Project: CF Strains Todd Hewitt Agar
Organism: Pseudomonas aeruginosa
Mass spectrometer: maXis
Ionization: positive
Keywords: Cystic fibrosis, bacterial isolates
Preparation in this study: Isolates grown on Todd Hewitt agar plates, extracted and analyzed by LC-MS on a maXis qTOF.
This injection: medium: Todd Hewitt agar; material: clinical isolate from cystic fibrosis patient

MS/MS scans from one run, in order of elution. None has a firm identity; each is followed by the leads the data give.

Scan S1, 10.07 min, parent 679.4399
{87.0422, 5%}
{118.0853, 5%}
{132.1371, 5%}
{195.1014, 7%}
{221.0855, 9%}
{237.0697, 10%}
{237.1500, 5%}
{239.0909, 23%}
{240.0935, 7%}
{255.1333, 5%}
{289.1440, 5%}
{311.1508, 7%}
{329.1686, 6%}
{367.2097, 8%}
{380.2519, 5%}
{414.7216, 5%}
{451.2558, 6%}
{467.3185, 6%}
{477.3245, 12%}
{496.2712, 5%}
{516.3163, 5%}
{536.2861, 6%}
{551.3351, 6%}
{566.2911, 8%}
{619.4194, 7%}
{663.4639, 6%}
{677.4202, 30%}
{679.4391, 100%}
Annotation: Neutral losses: C2H4O2 to 619.4194. Fragments with one fitting formula: 132.1371 C7H18NO+, 118.0853 C5H12NO2+.

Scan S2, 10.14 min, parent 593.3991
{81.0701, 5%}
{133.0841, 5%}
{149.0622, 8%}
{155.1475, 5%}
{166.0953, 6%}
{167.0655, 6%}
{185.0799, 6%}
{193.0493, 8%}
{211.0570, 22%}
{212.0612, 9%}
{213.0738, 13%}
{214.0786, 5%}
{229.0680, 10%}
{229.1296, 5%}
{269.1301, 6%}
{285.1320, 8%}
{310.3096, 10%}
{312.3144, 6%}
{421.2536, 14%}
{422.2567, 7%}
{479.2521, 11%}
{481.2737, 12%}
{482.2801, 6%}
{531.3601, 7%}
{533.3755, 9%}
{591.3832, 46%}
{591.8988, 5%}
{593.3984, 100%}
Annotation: Best ion formula, uncertain: C32H58NaO8+. This scan alone may not settle the call.
Annotated peaks: m/z 81.0701 C6H9+; m/z 185.0799 C9H13O4+; m/z 193.0493 C10H9O4+; m/z 211.0570 C8H12NaO5+; m/z 421.2536 C22H38NaO6+ (loss of C10H20O2); m/z 481.2737 C24H42NaO8+ (loss of C8H16); m/z 531.3601 C30H52NaO6+ (loss of C2H6O2); m/z 533.3755 C30H54NaO6+ (loss of C2H4O2); m/z 593.3984 C32H58NaO8+ (precursor)

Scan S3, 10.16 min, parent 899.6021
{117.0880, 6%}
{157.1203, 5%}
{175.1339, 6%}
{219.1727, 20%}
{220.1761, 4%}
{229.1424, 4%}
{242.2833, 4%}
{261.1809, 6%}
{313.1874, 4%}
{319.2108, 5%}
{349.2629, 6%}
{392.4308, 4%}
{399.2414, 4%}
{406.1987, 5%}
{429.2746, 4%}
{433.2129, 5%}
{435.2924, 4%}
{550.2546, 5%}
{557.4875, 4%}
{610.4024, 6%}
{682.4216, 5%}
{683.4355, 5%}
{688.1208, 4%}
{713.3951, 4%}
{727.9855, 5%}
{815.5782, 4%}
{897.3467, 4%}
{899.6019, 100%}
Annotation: Best ion formula, uncertain: C56H83O9+. Another ion of the same compound would help confirm this.
Annotated peaks: m/z 219.1727 C15H23O+; m/z 229.1424 C12H21O4+; m/z 319.2108 C16H31O6+; m/z 429.2746 C30H37O2+; m/z 433.2129 C31H29O2+; m/z 435.2924 C22H43O8+; m/z 557.4875 C37H65O3+; m/z 815.5782 C52H79O7+ (loss of C4H4O2); m/z 899.6019 C56H83O9+ (precursor)

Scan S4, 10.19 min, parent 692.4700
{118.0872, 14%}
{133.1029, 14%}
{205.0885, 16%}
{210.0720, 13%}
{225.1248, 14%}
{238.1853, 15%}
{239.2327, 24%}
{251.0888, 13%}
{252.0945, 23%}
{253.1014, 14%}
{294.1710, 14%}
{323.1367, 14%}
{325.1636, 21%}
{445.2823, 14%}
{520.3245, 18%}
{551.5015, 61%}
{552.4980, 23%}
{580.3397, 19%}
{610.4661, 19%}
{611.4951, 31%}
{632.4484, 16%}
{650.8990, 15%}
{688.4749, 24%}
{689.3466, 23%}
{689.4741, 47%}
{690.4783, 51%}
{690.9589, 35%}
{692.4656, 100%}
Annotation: Neutral losses: C2H4O2 to 632.4484. Fragments with one fitting formula: 118.0872 C5H12NO2+.

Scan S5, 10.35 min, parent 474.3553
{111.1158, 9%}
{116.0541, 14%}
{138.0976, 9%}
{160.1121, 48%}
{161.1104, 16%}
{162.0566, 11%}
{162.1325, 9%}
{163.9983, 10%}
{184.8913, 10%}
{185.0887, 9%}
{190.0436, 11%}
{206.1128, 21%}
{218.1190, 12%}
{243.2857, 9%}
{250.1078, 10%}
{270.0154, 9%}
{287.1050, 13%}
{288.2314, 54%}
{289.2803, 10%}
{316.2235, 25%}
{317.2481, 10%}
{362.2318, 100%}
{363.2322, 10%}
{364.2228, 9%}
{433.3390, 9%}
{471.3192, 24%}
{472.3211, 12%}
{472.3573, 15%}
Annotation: Best ion formula, uncertain: C29H48NO4+. This scan alone may not settle the call.
Annotated peaks: m/z 111.1158 C8H15+; m/z 160.1121 C11H14N+; m/z 250.1078 C13H16NO4+; m/z 288.2314 C19H30NO+ (loss of C10H18O3); m/z 316.2235 C20H30NO2+ (loss of C9H18O2); m/z 317.2481 C21H33O2+ (loss of C8H15NO2); m/z 362.2318 C21H32NO4+ (loss of C8H16)

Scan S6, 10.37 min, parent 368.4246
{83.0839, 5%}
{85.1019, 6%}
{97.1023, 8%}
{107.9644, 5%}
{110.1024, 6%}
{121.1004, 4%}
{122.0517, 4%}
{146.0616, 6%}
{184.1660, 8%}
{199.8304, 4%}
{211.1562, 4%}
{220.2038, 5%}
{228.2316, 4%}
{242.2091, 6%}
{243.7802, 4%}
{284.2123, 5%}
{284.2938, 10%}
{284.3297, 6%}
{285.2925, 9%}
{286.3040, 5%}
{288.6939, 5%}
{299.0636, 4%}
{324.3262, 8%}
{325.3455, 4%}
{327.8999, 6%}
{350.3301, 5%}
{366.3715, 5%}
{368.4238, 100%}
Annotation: Composition C25H54N+; not identified further. This scan alone may not settle the call.

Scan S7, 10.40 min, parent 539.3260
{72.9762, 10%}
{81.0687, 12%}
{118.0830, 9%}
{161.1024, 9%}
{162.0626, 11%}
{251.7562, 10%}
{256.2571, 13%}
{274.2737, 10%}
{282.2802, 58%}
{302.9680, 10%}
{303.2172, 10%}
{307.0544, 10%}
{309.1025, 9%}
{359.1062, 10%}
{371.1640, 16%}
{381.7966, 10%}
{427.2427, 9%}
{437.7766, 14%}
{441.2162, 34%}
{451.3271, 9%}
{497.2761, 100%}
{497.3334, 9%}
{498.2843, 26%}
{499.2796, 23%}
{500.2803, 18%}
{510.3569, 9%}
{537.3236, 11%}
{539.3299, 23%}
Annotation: Composition C31H49NaO4P+; not identified further. Another ion of the same compound would help confirm this.

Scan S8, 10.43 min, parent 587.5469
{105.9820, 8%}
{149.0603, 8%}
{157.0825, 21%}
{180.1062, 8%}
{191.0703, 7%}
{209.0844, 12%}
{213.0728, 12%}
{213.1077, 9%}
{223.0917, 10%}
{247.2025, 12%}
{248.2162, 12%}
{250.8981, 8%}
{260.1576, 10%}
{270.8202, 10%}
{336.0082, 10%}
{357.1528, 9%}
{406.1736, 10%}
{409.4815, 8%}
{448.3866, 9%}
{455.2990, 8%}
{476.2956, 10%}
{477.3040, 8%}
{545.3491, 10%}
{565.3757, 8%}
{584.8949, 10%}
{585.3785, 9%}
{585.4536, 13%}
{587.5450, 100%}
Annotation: Best ion formula, uncertain: C36H72N2NaO2+. Another ion of the same compound would help confirm this.

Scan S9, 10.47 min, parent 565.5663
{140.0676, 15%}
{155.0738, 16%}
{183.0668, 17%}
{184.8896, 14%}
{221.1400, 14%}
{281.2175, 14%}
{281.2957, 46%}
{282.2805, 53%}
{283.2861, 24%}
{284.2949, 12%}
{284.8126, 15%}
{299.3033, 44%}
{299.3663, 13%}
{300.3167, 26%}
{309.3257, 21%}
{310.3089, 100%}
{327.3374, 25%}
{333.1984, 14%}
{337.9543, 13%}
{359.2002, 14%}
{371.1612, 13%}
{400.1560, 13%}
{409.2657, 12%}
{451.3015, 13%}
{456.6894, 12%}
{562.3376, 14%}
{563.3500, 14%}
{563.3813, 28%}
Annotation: Likely formula C36H72N2O2 ([M+H]+, ion C36H73N2O2+).

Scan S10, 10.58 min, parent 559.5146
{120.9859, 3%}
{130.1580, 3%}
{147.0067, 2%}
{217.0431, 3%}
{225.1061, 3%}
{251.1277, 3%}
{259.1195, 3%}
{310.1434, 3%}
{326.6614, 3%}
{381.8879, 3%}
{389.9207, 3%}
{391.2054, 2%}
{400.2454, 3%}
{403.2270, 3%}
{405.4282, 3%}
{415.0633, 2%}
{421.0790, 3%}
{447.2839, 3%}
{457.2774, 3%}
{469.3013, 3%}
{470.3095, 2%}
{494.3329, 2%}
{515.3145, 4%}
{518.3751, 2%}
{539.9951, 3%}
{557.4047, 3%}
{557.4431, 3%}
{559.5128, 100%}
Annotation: Best ion formula, uncertain: C34H68N2NaO2+. Another ion of the same compound would help confirm this.

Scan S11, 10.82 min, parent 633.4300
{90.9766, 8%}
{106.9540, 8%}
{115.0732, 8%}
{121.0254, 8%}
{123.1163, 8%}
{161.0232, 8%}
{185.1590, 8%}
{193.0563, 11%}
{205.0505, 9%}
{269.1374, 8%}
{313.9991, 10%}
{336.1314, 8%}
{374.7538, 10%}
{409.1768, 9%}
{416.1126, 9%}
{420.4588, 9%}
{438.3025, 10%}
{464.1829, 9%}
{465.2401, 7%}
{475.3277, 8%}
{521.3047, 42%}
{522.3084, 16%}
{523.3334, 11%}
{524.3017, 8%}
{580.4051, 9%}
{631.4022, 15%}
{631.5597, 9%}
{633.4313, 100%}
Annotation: Fragments with one fitting formula: 123.1163 C9H15+.

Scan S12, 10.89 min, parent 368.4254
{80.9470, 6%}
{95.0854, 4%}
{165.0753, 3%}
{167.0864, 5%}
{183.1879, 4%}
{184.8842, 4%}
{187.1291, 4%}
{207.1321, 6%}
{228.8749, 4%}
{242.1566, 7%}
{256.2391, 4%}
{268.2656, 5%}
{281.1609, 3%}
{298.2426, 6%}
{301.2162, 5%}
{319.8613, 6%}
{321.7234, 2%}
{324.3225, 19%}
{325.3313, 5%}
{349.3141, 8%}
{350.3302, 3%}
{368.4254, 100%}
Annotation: Best ion formula, uncertain: C25H54N+. This scan alone may not settle the call.

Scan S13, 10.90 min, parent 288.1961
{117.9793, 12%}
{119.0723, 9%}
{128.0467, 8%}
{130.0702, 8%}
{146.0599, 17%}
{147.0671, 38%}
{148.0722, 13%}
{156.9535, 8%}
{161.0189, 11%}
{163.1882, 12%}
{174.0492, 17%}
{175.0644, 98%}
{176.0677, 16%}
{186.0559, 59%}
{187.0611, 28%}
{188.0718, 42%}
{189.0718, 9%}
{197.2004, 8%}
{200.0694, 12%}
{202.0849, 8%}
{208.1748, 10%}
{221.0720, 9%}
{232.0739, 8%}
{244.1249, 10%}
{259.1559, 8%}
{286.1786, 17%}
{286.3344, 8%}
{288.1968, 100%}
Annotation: Composition C18H26NO2+; not identified further.

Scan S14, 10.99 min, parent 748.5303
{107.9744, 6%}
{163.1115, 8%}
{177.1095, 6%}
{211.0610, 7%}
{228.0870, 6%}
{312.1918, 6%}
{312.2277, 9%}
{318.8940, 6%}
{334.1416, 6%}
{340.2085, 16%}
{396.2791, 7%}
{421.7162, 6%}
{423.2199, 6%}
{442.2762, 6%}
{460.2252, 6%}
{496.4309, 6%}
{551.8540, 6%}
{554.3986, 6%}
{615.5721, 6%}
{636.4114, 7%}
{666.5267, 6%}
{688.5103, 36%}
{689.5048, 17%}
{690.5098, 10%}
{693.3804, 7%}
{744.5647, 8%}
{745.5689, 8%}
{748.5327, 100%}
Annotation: Best ion formula, uncertain: C41H75NNaO9+. Another ion of the same compound would help confirm this.
Annotated peaks: m/z 163.1115 C11H15O+; m/z 211.0610 C10H11O5+; m/z 228.0870 C10H14NO5+; m/z 312.1918 C18H27NNaO2+; m/z 312.2277 C19H31NNaO+; m/z 636.4114 C33H59NNaO9+ (loss of C8H16); m/z 688.5103 C39H71NNaO7+ (loss of C2H4O2); m/z 748.5327 C41H75NNaO9+ (precursor)

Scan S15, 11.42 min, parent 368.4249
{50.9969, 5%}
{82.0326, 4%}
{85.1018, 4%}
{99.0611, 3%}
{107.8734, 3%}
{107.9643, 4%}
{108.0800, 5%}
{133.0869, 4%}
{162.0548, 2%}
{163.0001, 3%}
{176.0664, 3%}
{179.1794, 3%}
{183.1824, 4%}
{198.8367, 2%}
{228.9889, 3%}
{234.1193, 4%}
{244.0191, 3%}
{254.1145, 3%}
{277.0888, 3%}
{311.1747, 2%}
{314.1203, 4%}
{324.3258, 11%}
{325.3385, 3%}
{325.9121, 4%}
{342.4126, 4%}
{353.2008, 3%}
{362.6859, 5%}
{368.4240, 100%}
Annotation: Best ion formula, uncertain: C25H54N+. This scan alone may not settle the call.

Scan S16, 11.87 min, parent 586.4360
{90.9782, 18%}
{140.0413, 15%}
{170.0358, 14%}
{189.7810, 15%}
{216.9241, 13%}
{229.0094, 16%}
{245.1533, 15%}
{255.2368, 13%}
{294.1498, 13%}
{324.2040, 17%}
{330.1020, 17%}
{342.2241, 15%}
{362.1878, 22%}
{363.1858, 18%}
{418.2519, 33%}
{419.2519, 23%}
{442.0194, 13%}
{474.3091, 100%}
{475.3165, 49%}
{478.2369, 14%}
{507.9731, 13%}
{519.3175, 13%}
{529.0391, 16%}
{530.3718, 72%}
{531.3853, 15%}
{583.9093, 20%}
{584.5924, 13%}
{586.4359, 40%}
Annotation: Best ion formula, uncertain: C38H56N3O2+.

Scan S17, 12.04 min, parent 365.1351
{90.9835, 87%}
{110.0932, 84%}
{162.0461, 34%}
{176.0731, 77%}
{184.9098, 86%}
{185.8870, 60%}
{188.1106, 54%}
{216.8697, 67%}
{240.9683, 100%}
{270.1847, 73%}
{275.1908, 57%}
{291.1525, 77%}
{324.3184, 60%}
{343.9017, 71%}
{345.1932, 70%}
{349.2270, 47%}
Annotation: Best ion formula, uncertain: C20H22NaO5+. This scan alone may not settle the call. Much of the strong signal is not assigned to this ion.

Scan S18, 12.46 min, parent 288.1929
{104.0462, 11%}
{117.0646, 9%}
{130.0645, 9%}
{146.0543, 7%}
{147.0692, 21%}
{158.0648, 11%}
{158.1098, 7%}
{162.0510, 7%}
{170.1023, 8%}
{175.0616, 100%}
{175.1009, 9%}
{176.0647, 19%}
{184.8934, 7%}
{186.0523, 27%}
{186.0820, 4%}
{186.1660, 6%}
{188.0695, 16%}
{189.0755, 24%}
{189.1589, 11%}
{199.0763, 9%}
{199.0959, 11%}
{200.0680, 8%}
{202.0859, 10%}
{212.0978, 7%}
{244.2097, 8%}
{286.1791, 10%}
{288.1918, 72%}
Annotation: Fragments with one fitting formula: 130.0645 C9H8N+, 117.0646 C4H9N2O2+.

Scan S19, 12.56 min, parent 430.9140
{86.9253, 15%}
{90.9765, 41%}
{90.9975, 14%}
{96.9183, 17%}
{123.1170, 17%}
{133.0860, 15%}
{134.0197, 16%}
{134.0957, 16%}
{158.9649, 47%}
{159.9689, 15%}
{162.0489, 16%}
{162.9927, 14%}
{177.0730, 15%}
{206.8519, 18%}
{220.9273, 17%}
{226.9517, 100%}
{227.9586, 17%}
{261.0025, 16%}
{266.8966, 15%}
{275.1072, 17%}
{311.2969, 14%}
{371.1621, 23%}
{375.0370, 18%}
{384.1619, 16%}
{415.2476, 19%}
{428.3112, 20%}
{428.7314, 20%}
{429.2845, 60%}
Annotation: Fragments with one fitting formula: 134.0957 C9H12N+, 123.1170 C9H15+.
